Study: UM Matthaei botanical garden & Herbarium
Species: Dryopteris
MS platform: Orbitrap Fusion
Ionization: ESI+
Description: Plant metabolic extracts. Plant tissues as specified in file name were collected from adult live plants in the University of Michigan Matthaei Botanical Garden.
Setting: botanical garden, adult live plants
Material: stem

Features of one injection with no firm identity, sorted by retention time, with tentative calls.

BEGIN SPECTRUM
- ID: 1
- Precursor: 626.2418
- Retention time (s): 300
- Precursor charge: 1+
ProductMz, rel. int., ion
85.029, 5, C4H5O2+
131.049, 5, C9H7O+
137.060, 32, C8H9O2+
151.075, 8, C9H11O2+
161.060, 6, C10H9O2+
163.075, 63, C10H11O2+
175.075, 6, C11H11O2+
177.091, 100, C11H13O2+
203.106, 6, C13H15O2+
219.101, 34, C13H15O3+
221.117, 29, C13H17O3+
311.128, 19, C19H19O4+
313.144, 9, C19H21O4+
331.154, 16, C19H23O5+
343.153, 26, C20H23O5+
608.266, 11, 
END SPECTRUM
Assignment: C29H40NO14+; most likely C29H36O14 as [M+NH4]+. No structure assigned.
Ranked candidates for C29H36O14 [M+NH4]+: COc1cc(C2Oc3c(OC)cc(CCCO)cc3C2COC2OC(COC(=O)CC(=O)O)C(O)C(O)C2O)ccc1O (in silico) 19% | something else 81%

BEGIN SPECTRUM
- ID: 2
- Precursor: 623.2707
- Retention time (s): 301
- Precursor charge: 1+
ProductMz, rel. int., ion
436.186, 7, C24H26N3O5+
575.248, 35, C31H35N4O7+
605.259, 100, C32H37N4O8+
623.271, 94, C32H39N4O9+ precursor
END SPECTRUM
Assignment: Tentative composition C32H39N4O9+. A better scan would help confirm this.

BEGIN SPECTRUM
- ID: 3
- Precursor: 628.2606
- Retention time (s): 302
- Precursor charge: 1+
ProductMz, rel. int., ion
131.049, 10, C9H7O+
137.060, 100, C8H9O2+
163.075, 45, C10H11O2+
181.086, 22, C10H13O3+
267.085, 27, C13H15O6+
334.919, 7, 
END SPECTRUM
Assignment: C29H42NO14+; most likely C29H38O14 as [M+NH4]+. No structure assigned.
Ranked candidates for C29H38O14 [M+NH4]+: COc1ccc(CCC(=O)c2c(O)cc(OC3OC(CO)C(O)C(O)C3OC3OC(C)C(O)C(C)C3O)cc2O)cc1O 18% | COc1ccc(CCC(=O)c2c(O)cc(OC3OC(CO)C(O)C(O)C3OC3CC(C)C(O)C(O)C3O)cc2O)cc1O 8% | COc1ccc(CCC(=O)c2c(O)cc(OC3CC(CO)C(O)C(O)C3OC3OC(C)C(O)C(O)C3O)cc2O)cc1O 6% | something else 68%

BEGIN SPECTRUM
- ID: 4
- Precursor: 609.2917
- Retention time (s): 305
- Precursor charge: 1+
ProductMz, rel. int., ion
266.275, 3, 
293.697, 3, 
319.031, 3, 
341.757, 3, 
535.253, 5, 
543.257, 8, C29H33N7O4+•
561.272, 20, C32H33N8O2+
579.282, 49, C32H35N8O3+
591.283, 17, C33H35N8O3+
609.291, 100, C33H37N8O4+ precursor
END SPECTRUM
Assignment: Tentative composition C33H37N8O4+.
Ranked candidates for C33H36N8O4 [M+H]+: Cn1cc(-c2ccnc(-n3ccn4c5c(cc4c3=O)CC(C)(C)C5)c2CO)cc(Nc2cc3n(n2)CCN(C2COC2)C3)c1=O 35% | CC1COCCN1c1ccc(Nc2cc(-c3ccnc(-n4ccn5c6c(cc5c4=O)CC(C)(C)C6)c3CO)cn(C)c2=O)nn1 6% | CC1COCCN1c1ccc(Nc2cc(-c3ccnc(-n4ncn5c6c(cc5c4=O)CC(C)(C)C6)c3CO)cn(C)c2=O)nc1 5% | something else 54%

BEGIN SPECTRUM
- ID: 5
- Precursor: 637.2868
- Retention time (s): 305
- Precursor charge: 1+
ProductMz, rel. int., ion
164.070, 41, C9H10NO2+
181.097, 17, C9H13N2O2+
191.082, 16, C10H11N2O2+
248.091, 10, 
263.102, 10, C13H15N2O4+
287.102, 9, C15H15N2O4+
305.113, 87, C15H17N2O5+
382.211, 17, C22H28N3O3+
398.170, 16, C21H24N3O5+
424.187, 10, C23H26N3O5+
426.203, 93, C23H28N3O5+
438.202, 11, C24H28N3O5+
444.213, 30, C23H30N3O6+
450.167, 16, C24H24N3O6+
452.182, 37, C24H26N3O6+
456.213, 100, C24H30N3O6+
468.175, 27, C24H26N3O7+
470.191, 34, C24H28N3O7+
482.193, 13, C25H28N3O7+
589.264, 42, C32H37N4O7+
607.275, 45, C32H39N4O8+
637.293, 43, C33H41N4O9+ precursor
END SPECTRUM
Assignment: Tentative composition C33H41N4O9+. Another ion of the same compound would help confirm this.

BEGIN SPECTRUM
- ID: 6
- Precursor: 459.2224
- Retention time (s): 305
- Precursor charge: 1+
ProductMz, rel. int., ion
85.029, 7, C4H5O2+
95.086, 9, C7H11+
107.086, 4, C8H11+
109.101, 51, C8H13+
119.086, 37, C9H11+
121.101, 8, C9H13+
123.080, 6, C8H11O+
127.039, 7, C6H7O3+
133.101, 11, C10H13+
135.117, 87, C10H15+
137.096, 9, C9H13O+
149.132, 5, C11H17+
151.148, 6, C11H19+
175.148, 57, C13H19+
193.158, 100, C13H21O+
211.097, 4, C11H15O4+
211.169, 90, C13H23O2+
END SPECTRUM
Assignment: [M+H]+ of C22H34O10; a weak lead is CC1=CC(=O)CC(C)(C)C1CCC(C)OC1OC(COC(=O)CC(=O)O)C(O)C(O)C1O or something close to it.
Ranked candidates for C22H34O10 [M+H]+: CC1=CC(=O)CC(C)(C)C1CCC(C)OC1OC(COC(=O)CC(=O)O)C(O)C(O)C1O 70% | something else 30%

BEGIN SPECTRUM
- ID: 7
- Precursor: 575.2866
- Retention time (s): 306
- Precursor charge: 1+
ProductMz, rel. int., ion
408.191, 86, C23H26N3O4+
438.202, 100, C24H28N3O5+
545.274, 25, C31H37N4O5+
575.286, 73, C32H39N4O6+ precursor
END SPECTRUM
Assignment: Tentative composition C32H39N4O6+.

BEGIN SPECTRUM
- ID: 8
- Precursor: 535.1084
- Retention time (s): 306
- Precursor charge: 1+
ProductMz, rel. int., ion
85.029, 22, C4H5O2+
99.044, 5, C5H7O2+
105.018, 4, C3H5O4+
109.029, 4, C6H5O2+
127.039, 19, C6H7O3+
145.049, 8, C6H9O4+
159.029, 6, C6H7O5+
287.054, 100, C15H11O6+
END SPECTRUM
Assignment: [M+H]+ of C24H22O14; probably UNII-Y21Y84KXUM, O=C(O)CC(=O)OCC1OC(Oc2c(-c3ccc(O)cc3)oc3cc(O)cc(O)c3c2=O)C(O)C(O)C1O or a near isomer. Likely class: Flavonoids.
Ranked candidates for C24H22O14 [M+H]+: UNII-Y21Y84KXUM, O=C(O)CC(=O)OCC1OC(Oc2c(-c3ccc(O)cc3)oc3cc(O)cc(O)c3c2=O)C(O)C(O)C1O 76% | something else 24%

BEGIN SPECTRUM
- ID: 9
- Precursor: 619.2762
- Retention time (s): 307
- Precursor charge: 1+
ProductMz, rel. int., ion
408.191, 15, C23H26N3O4+
452.181, 100, C24H26N3O6+
482.192, 100, C25H28N3O7+
589.264, 19, C32H37N4O7+
619.276, 81, C33H39N4O8+ precursor
END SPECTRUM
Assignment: C33H39N4O8+; most likely C33H38N4O8 as [M+H]+. No structure assigned.

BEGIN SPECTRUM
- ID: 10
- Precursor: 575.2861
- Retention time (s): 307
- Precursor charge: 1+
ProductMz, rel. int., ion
408.191, 85, C23H26N3O4+
438.202, 100, C24H28N3O5+
545.276, 17, C31H37N4O5+
575.286, 85, C32H39N4O6+ precursor
END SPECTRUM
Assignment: Tentative composition C32H39N4O6+.

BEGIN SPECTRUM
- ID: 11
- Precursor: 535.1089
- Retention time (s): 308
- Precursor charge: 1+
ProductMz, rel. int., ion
69.034, 5, C4H5O+
85.029, 34, C4H5O2+
99.044, 6, C5H7O2+
105.018, 6, C3H5O4+
109.029, 7, C6H5O2+
127.039, 27, C6H7O3+
145.049, 12, C6H9O4+
159.029, 9, C6H7O5+
231.049, 4, C9H11O7+
287.054, 100, C15H11O6+
END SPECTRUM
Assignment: [M+H]+ of C24H22O14; probably UNII-Y21Y84KXUM, O=C(O)CC(=O)OCC1OC(Oc2c(-c3ccc(O)cc3)oc3cc(O)cc(O)c3c2=O)C(O)C(O)C1O or a near isomer. Likely class: Flavonoids.
Ranked candidates for C24H22O14 [M+H]+: UNII-Y21Y84KXUM, O=C(O)CC(=O)OCC1OC(Oc2c(-c3ccc(O)cc3)oc3cc(O)cc(O)c3c2=O)C(O)C(O)C1O 75% | something else 25%

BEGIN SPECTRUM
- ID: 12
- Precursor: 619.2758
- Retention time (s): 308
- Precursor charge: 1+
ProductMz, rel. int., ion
408.191, 17, C23H26N3O4+
452.181, 96, C24H26N3O6+
482.192, 100, C25H28N3O7+
589.265, 19, C32H37N4O7+
619.275, 86, C33H39N4O8+ precursor
END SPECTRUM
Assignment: C33H39N4O8+; most likely C33H38N4O8 as [M+H]+. No structure assigned.

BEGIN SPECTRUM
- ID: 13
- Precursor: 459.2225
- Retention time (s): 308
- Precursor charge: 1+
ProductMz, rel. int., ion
69.071, 5, C5H9+
95.086, 9, C7H11+
99.081, 4, C6H11O+
107.086, 5, C8H11+
109.101, 58, C8H13+
119.086, 39, C9H11+
121.101, 8, C9H13+
123.081, 7, C8H11O+
127.039, 6, C6H7O3+
133.101, 12, C10H13+
135.117, 88, C10H15+
137.096, 10, C9H13O+
149.133, 7, C11H17+
151.148, 5, C11H19+
165.164, 4, C12H21+
175.148, 66, C13H19+
193.159, 100, C13H21O+
211.096, 8, C11H15O4+
211.169, 85, C13H23O2+
END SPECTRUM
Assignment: [M+H]+ of C22H34O10; a weak lead is CC1=CC(=O)CC(C)(C)C1CCC(C)OC1OC(COC(=O)CC(=O)O)C(O)C(O)C1O or something close to it. Likely class: Fatty Acyls.
Ranked candidates for C22H34O10 [M+H]+: CC1=CC(=O)CC(C)(C)C1CCC(C)OC1OC(COC(=O)CC(=O)O)C(O)C(O)C1O 70% | something else 30%

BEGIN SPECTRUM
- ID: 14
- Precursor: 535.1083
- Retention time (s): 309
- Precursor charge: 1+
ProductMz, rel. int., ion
69.034, 7, C4H5O+
85.029, 25, C4H5O2+
99.044, 5, C5H7O2+
105.018, 4, C3H5O4+
109.029, 5, C6H5O2+
127.039, 28, C6H7O3+
145.049, 9, C6H9O4+
159.029, 6, C6H7O5+
231.049, 6, C9H11O7+
287.055, 100, C15H11O6+
END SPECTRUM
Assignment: [M+H]+ of C24H22O14; probably UNII-Y21Y84KXUM, O=C(O)CC(=O)OCC1OC(Oc2c(-c3ccc(O)cc3)oc3cc(O)cc(O)c3c2=O)C(O)C(O)C1O or a near isomer. Likely class: Flavonoids.
Ranked candidates for C24H22O14 [M+H]+: UNII-Y21Y84KXUM, O=C(O)CC(=O)OCC1OC(Oc2c(-c3ccc(O)cc3)oc3cc(O)cc(O)c3c2=O)C(O)C(O)C1O 76% | something else 24%

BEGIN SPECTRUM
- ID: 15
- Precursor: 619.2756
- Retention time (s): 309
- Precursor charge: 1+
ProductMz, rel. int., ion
408.191, 13, C23H26N3O4+
452.181, 53, C24H26N3O6+
482.192, 100, C25H28N3O7+
619.275, 18, C33H39N4O8+ precursor
END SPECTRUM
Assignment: C33H39N4O8+; most likely C33H38N4O8 as [M+H]+. No structure assigned.

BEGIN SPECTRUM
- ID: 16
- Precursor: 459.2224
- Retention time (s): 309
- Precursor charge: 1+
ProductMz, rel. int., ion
69.070, 4, C5H9+
85.029, 6, C4H5O2+
95.086, 9, C7H11+
99.045, 4, C5H7O2+
99.081, 7, C6H11O+
105.018, 5, C3H5O4+
107.086, 5, C8H11+
109.101, 52, C8H13+
119.086, 41, C9H11+
121.101, 8, C9H13+
123.080, 6, C8H11O+
127.039, 13, C6H7O3+
133.101, 12, C10H13+
135.117, 98, C10H15+
137.096, 10, C9H13O+
145.049, 5, C6H9O4+
149.132, 6, C11H17+
175.148, 58, C13H19+
193.159, 100, C13H21O+
211.036, 8, 
211.097, 18, C11H15O4+
211.169, 95, C13H23O2+
END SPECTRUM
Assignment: [M+H]+ of C22H34O10; a weak lead is CC1=CC(=O)CC(C)(C)C1CCC(C)OC1OC(COC(=O)CC(=O)O)C(O)C(O)C1O or something close to it. Likely class: Fatty Acyls.
Ranked candidates for C22H34O10 [M+H]+: CC1=CC(=O)CC(C)(C)C1CCC(C)OC1OC(COC(=O)CC(=O)O)C(O)C(O)C1O 70% | something else 30%

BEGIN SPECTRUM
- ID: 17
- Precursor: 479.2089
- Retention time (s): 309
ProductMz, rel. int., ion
82.904, 7, 
137.060, 100, C8H9O2+
151.075, 49, C9H11O2+
161.059, 14, C10H9O2+
177.091, 13, C11H13O2+
189.091, 32, C12H13O2+
195.102, 74, C11H15O3+
207.101, 21, C12H15O3+
265.086, 22, C17H13O3+
277.085, 6, C18H13O3+
283.096, 9, C17H15O4+
285.111, 14, C17H17O4+
289.053, 43, 
297.112, 39, C18H17O4+
299.124, 7, 
303.049, 15, C15H11O7+
311.127, 25, C19H19O4+
317.139, 11, C18H21O5+
323.125, 6, 
337.144, 11, C21H21O4+
433.164, 8, C26H25O6+
435.200, 8, 
END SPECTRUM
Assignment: Tentative composition C28H31O7+.

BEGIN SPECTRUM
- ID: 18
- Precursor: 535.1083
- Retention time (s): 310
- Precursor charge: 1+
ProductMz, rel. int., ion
69.034, 5, C4H5O+
85.029, 17, C4H5O2+
97.029, 6, C5H5O2+
127.039, 19, C6H7O3+
145.049, 9, C6H9O4+
231.049, 5, C9H11O7+
287.055, 100, C15H11O6+
END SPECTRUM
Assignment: [M+H]+ of C24H22O14; probably UNII-Y21Y84KXUM, O=C(O)CC(=O)OCC1OC(Oc2c(-c3ccc(O)cc3)oc3cc(O)cc(O)c3c2=O)C(O)C(O)C1O or a near isomer. Likely class: Flavonoids.
Ranked candidates for C24H22O14 [M+H]+: UNII-Y21Y84KXUM, O=C(O)CC(=O)OCC1OC(Oc2c(-c3ccc(O)cc3)oc3cc(O)cc(O)c3c2=O)C(O)C(O)C1O 76% | something else 24%

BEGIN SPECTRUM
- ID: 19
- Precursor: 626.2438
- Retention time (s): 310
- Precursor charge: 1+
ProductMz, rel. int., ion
137.059, 23, C8H9O2+
151.075, 7, C9H11O2+
161.060, 6, C10H9O2+
163.075, 100, C10H11O2+
171.081, 23, C12H11O+
175.075, 17, C11H11O2+
177.091, 10, C11H13O2+
189.091, 16, C12H13O2+
203.106, 22, C13H15O2+
281.117, 6, C18H17O3+
285.112, 8, C17H17O4+
293.102, 11, C15H17O6+
307.117, 56, C16H19O6+
313.144, 27, C19H21O4+
325.145, 5, C20H21O4+
417.154, 53, C22H25O8+
429.156, 6, C23H25O8+
END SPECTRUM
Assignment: Tentative composition C29H40NO14+.

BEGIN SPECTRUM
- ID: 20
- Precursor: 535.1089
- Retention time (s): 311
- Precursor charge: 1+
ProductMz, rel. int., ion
69.034, 4, C4H5O+
85.029, 13, C4H5O2+
97.029, 7, C5H5O2+
127.039, 14, C6H7O3+
145.049, 8, C6H9O4+
287.055, 100, C15H11O6+
END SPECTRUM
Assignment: [M+H]+ of C24H22O14; probably UNII-Y21Y84KXUM, O=C(O)CC(=O)OCC1OC(Oc2c(-c3ccc(O)cc3)oc3cc(O)cc(O)c3c2=O)C(O)C(O)C1O or a near isomer. Likely class: Flavonoids.
Ranked candidates for C24H22O14 [M+H]+: UNII-Y21Y84KXUM, O=C(O)CC(=O)OCC1OC(Oc2c(-c3ccc(O)cc3)oc3cc(O)cc(O)c3c2=O)C(O)C(O)C1O 76% | something else 24%

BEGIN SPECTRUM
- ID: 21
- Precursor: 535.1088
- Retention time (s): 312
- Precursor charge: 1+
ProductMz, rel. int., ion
69.034, 4, C4H5O+
85.029, 16, C4H5O2+
97.029, 5, C5H5O2+
127.039, 18, C6H7O3+
145.049, 8, C6H9O4+
287.055, 100, C15H11O6+
END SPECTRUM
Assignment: [M+H]+ of C24H22O14; probably UNII-Y21Y84KXUM, O=C(O)CC(=O)OCC1OC(Oc2c(-c3ccc(O)cc3)oc3cc(O)cc(O)c3c2=O)C(O)C(O)C1O or a near isomer.
Ranked candidates for C24H22O14 [M+H]+: UNII-Y21Y84KXUM, O=C(O)CC(=O)OCC1OC(Oc2c(-c3ccc(O)cc3)oc3cc(O)cc(O)c3c2=O)C(O)C(O)C1O 76% | something else 24%

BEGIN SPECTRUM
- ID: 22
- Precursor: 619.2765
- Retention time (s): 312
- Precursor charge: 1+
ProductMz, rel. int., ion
408.191, 16, C23H26N3O4+
452.181, 92, C24H26N3O6+
482.192, 100, C25H28N3O7+
589.265, 18, C32H37N4O7+
619.276, 80, C33H39N4O8+ precursor
END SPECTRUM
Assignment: C33H39N4O8+; most likely C33H38N4O8 as [M+H]+. No structure assigned.
